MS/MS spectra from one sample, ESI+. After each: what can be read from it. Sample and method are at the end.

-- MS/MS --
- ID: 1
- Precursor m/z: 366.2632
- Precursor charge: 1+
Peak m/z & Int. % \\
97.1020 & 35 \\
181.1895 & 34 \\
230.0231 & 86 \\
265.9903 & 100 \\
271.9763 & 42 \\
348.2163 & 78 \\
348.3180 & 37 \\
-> Ion formula probably C21H36NO4+. A better scan would help confirm this. tR 34.1 min.

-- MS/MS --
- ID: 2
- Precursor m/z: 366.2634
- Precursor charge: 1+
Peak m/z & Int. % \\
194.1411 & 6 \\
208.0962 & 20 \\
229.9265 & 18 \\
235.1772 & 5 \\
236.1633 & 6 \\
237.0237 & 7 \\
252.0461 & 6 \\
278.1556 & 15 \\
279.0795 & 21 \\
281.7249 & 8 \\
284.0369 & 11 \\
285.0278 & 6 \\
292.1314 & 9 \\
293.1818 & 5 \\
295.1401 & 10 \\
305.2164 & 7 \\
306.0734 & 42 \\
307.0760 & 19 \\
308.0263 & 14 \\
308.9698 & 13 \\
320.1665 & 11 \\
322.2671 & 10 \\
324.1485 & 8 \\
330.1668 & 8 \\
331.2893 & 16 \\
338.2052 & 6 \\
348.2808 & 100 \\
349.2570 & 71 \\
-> Ion formula probably C21H36NO4+. Much of the strong signal is not assigned to this ion. tR 33.9 min.

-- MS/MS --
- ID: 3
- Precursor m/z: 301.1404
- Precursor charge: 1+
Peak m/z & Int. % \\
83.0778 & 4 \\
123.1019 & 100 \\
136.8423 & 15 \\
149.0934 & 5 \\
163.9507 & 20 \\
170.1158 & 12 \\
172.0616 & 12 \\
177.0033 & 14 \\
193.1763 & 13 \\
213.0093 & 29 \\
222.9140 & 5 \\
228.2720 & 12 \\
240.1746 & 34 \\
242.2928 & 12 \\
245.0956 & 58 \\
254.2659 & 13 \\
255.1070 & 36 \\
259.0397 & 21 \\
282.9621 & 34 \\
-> Ion formula probably C16H22NaO4+. A better scan would help confirm this. tR 34.0 min.

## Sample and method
Sample origin: Homo sapiens
Mass spectrometer: LTQ Velos ETD
Preparation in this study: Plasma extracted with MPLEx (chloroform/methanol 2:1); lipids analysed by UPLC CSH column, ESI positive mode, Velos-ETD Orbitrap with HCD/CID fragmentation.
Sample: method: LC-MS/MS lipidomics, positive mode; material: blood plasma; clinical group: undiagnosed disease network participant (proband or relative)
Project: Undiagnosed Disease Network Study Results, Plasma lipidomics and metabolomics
